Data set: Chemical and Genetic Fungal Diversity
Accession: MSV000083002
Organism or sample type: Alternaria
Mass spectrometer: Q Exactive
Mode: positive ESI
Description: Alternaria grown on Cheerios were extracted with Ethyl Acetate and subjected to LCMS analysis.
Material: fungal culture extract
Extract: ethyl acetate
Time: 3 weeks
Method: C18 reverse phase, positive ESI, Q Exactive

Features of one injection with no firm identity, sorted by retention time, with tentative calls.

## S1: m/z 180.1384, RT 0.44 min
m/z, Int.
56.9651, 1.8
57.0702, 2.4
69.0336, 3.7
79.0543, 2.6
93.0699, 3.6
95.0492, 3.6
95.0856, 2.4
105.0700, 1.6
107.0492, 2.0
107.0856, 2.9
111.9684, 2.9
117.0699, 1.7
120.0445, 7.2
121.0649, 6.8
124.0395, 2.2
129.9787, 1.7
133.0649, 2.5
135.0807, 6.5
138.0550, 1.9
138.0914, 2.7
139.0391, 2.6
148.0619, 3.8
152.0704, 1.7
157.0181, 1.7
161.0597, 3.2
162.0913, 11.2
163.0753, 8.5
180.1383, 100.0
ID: Tentative composition C11H18NO+.

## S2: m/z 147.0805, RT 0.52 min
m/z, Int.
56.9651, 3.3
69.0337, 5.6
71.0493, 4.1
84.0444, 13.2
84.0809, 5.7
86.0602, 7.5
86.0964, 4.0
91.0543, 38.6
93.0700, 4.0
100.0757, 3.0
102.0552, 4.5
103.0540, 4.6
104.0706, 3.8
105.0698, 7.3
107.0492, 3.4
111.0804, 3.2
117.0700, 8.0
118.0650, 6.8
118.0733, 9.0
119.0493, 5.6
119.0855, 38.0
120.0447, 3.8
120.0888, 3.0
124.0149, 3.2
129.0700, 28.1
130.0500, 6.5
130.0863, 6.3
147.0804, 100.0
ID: Losses from the precursor: H2O to 129.0700, CO to 119.0855, CH2O to 117.0700, C2H2O to 105.0698. By mass alone: 129.0700 C10H9+, 119.0855 C9H11+, 118.0650 C8H8N+, 117.0700 C9H9+, 107.0492 C7H7O+, 105.0698 C8H9+, 103.0540 C8H7+, 93.0700 C7H9+, 91.0543 C7H7+, 86.0964 C5H12N+, 84.0809 C5H10N+, 69.0337 C4H5O+. Possible markers: 91.0543 (benzyl or tropylium).

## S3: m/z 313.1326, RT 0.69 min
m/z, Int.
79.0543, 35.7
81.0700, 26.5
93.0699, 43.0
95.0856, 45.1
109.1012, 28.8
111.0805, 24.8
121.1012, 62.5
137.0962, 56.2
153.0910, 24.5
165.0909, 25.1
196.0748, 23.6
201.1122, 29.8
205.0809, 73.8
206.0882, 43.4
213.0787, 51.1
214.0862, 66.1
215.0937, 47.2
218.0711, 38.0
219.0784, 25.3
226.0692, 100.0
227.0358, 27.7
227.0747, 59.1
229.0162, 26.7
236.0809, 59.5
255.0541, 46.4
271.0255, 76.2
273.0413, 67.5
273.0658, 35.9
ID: By mass alone: 153.0910 C9H13O2+, 137.0962 C9H13O+, 111.0805 C7H11O+, 109.1012 C8H13+, 95.0856 C7H11+, 93.0699 C7H9+, 81.0700 C6H9+, 79.0543 C6H7+.

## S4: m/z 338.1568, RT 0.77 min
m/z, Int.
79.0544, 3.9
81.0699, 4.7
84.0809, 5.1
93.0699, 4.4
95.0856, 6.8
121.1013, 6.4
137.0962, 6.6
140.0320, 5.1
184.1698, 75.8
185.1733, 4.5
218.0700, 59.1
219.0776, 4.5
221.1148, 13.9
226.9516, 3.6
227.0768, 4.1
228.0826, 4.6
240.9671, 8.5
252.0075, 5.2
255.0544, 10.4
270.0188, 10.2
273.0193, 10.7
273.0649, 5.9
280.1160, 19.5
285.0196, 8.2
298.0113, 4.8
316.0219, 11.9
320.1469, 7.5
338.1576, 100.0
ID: By mass alone: 137.0962 C9H13O+, 95.0856 C7H11+, 93.0699 C7H9+, 84.0809 C5H10N+, 81.0699 C6H9+, 79.0544 C6H7+.

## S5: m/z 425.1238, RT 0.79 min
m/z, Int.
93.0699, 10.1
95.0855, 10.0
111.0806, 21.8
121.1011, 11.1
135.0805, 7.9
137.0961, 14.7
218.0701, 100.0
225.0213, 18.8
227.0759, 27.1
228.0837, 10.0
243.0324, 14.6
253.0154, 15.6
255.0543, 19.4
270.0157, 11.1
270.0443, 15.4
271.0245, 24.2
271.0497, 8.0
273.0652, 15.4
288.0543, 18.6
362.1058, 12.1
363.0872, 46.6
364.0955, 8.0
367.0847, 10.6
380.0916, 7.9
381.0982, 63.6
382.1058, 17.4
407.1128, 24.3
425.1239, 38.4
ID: Losses from the precursor: H2O to 407.1128. By mass alone: 137.0961 C9H13O+, 135.0805 C9H11O+, 111.0806 C7H11O+, 95.0855 C7H11+, 93.0699 C7H9+.

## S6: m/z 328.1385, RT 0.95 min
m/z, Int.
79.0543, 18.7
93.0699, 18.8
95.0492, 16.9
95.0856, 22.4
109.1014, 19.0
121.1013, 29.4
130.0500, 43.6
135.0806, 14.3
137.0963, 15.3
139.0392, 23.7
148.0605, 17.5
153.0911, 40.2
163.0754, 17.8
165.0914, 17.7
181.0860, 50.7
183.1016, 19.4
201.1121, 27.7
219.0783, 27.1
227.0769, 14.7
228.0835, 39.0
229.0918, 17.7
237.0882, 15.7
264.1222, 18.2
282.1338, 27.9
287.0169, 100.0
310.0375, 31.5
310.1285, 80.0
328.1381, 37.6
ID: Losses from the precursor: H2O to 310.1285, CH2O2 to 282.1338, CH2O2 + H2O to 264.1222. By mass alone: 165.0914 C10H13O2+, 153.0911 C9H13O2+, 148.0605 C5H10NO4+, 139.0392 C7H7O3+, 137.0963 C9H13O+, 135.0806 C9H11O+, 130.0500 C5H8NO3+, 109.1014 C8H13+, 95.0856 C7H11+, 95.0492 C6H7O+, 93.0699 C7H9+, 79.0543 C6H7+.

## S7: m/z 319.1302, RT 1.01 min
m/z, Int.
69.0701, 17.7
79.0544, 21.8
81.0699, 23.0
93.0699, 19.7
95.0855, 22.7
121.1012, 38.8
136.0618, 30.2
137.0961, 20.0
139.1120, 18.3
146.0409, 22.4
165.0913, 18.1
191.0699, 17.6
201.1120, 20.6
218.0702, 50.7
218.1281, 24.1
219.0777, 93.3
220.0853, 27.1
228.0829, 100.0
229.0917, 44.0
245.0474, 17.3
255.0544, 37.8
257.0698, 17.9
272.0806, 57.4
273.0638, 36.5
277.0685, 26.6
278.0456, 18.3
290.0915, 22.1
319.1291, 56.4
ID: By mass alone: 165.0913 C10H13O2+, 139.1120 C9H15O+, 137.0961 C9H13O+, 136.0618 C5H6N5+, 95.0855 C7H11+, 93.0699 C7H9+, 81.0699 C6H9+, 79.0544 C6H7+, 69.0701 C5H9+. Possible markers: 136.0618 (protonated adenine).

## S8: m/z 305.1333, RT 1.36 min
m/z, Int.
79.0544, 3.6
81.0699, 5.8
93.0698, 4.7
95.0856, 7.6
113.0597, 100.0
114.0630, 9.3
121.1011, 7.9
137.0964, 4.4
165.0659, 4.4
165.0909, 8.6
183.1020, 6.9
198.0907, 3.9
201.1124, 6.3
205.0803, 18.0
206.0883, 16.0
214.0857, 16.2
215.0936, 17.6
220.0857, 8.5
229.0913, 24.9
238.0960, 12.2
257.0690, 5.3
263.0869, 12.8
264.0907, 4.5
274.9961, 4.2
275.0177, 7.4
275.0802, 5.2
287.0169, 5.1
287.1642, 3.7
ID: Losses from the precursor: C3H6 to 263.0869. By mass alone: 113.0597 C6H9O2+, 95.0856 C7H11+, 81.0699 C6H9+.

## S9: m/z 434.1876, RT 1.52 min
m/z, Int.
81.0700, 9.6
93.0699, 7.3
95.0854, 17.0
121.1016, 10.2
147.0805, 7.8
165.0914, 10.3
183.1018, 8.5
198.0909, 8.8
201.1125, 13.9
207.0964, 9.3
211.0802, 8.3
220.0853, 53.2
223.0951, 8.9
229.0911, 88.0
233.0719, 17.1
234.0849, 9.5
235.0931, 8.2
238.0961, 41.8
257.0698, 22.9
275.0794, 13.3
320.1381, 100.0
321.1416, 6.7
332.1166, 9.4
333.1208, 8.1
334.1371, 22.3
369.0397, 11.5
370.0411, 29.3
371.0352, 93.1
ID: By mass alone: 165.0914 C10H13O2+, 95.0854 C7H11+, 93.0699 C7H9+, 81.0700 C6H9+.

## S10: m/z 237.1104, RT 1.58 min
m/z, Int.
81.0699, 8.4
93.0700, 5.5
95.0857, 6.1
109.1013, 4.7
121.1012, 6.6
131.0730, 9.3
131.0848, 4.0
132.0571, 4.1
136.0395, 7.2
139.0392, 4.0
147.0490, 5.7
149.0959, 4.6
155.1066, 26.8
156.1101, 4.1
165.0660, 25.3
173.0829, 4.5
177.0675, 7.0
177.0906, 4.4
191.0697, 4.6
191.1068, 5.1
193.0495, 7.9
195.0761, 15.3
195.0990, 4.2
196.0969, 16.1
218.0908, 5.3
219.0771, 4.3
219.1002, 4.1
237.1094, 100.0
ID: Losses from the precursor: H2O to 219.1002, C2H2O to 195.0990, C2H6O to 191.0697. By mass alone: 155.1066 C9H15O2+, 149.0959 C10H13O+, 109.1013 C8H13+, 95.0857 C7H11+, 93.0700 C7H9+, 81.0699 C6H9+.

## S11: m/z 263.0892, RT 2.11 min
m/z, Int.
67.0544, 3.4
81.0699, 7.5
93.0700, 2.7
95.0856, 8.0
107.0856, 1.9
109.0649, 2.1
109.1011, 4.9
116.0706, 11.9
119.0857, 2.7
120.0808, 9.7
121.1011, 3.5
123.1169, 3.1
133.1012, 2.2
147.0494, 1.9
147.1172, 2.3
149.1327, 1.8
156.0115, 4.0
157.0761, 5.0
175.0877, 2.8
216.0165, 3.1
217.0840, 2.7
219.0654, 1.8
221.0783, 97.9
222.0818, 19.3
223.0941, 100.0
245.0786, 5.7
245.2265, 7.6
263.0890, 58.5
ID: Tentative composition C12H16NaO5+.
Structure candidates for C12H16O5 [M+Na]+, most likely first: CMPF, CCCc1oc(CCC(=O)O)c(C(=O)O)c1C: 0.26; something else: 0.74
Peaks: 263.0890 precursor; 245.0786 C12H14NaO4+ loss of H2O; 221.0783 C10H14NaO4+ loss of C2H2O; 109.1011 C8H13+; 95.0856 C7H11+; 81.0699 C6H9+

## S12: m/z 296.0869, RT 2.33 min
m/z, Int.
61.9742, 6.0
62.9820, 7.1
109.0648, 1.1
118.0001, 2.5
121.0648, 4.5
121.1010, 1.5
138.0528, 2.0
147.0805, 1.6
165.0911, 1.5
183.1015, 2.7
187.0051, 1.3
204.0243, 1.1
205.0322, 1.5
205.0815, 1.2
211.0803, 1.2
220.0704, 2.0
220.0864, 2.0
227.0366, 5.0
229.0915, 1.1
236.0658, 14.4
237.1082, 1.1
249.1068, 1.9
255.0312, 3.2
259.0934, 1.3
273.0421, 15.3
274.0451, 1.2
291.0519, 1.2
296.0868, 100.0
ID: Losses from the precursor: C2H4O2 to 236.0658. By mass alone: 109.0648 C7H9O+.

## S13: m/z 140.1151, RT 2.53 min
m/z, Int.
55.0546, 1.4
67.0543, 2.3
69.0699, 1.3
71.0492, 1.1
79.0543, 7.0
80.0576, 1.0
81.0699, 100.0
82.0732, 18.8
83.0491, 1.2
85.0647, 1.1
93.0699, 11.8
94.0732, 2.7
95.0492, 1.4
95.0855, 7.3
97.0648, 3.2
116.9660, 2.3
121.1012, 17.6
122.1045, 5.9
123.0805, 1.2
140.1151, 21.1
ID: Ion formula C9H15O+; adduct and structure open. What was isolated is the M+1 isotope of that ion.

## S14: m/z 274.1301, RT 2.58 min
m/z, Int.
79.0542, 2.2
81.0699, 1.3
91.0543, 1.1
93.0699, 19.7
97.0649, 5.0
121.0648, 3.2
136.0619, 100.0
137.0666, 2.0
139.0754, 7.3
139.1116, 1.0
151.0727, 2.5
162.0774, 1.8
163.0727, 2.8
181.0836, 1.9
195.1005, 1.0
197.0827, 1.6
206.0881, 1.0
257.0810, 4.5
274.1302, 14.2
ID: Tentative composition C13H16N5O2+.
Structure candidates for C13H17N5O3 [M+H-H2O]+, most likely first: CCC(O)C1=CC(n2cnc3c(N)ncnc32)C(O)C1O: 0.16; something else: 0.84
Peaks: 274.1302 precursor; 139.0754 C8H11O2+; 136.0619 C5H6N5+; 97.0649 C6H9O+; 93.0699 C7H9+

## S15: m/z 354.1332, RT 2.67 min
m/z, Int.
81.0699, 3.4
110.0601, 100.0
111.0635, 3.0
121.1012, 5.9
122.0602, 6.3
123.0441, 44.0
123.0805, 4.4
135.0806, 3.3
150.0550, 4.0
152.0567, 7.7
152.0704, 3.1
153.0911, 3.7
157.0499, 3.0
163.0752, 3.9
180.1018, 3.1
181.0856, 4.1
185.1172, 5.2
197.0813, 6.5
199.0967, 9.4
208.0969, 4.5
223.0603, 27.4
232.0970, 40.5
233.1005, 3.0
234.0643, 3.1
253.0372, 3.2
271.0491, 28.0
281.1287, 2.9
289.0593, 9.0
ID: Tentative composition C20H20NO5+.
Peaks: 232.0970 C13H14NO3+; 223.0603 C11H11O5+; 208.0969 C11H14NO3+; 199.0967 C10H15O4+; 197.0813 C10H13O4+; 181.0856 C10H13O3+; 150.0550 C8H8NO2+; 123.0805 C8H11O+; 123.0441 C7H7O2+; 122.0602 C7H8NO+; 110.0601 C6H8NO+

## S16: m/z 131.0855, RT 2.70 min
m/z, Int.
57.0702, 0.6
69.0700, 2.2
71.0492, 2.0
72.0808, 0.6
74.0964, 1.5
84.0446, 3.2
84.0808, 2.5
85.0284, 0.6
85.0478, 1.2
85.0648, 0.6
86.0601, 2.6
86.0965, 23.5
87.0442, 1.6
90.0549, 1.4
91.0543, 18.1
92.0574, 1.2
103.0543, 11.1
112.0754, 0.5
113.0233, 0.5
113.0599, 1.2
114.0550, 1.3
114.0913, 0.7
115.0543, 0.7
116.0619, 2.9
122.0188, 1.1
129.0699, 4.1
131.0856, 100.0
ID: Losses from the precursor: C2H4 to 103.0543. By mass alone: 129.0699 C10H9+, 103.0543 C8H7+, 91.0543 C7H7+. Possible markers: 91.0543 (benzyl or tropylium).

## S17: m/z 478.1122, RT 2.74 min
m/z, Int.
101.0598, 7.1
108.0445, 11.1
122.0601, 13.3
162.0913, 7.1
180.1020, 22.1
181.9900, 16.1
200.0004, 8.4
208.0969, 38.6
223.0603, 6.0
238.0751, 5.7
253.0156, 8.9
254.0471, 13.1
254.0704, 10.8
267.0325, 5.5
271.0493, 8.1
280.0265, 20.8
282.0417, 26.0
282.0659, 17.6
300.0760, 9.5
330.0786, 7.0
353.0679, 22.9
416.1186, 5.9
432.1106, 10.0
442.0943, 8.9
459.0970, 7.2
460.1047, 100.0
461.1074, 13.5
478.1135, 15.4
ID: By mass alone: 122.0601 C7H8NO+, 108.0445 C6H6NO+, 101.0598 C5H9O2+.

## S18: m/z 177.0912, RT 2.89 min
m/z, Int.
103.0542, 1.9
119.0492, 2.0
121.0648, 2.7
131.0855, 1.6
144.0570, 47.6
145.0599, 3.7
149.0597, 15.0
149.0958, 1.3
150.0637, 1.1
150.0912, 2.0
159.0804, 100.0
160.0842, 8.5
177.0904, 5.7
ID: Ion C11H13O2+, likely [M+H]+ of C11H12O2; structure open.
Peaks: 177.0904 precursor; 159.0804 C11H11O+ loss of H2O; 149.0597 C9H9O2+ loss of C2H4; 144.0570 C10H8O+•

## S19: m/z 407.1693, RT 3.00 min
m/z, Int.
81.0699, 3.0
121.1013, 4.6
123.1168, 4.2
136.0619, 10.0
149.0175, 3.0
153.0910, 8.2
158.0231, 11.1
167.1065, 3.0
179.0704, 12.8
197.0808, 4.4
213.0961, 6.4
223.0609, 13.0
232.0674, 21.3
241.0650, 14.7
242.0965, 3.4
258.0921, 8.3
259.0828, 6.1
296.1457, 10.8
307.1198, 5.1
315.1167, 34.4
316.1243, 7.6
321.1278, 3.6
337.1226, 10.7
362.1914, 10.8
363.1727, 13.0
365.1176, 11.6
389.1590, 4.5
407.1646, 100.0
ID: Losses from the precursor: H2O to 389.1590. By mass alone: 153.0910 C9H13O2+, 136.0619 C5H6N5+, 123.1168 C9H15+, 81.0699 C6H9+. Possible markers: 136.0619 (protonated adenine).
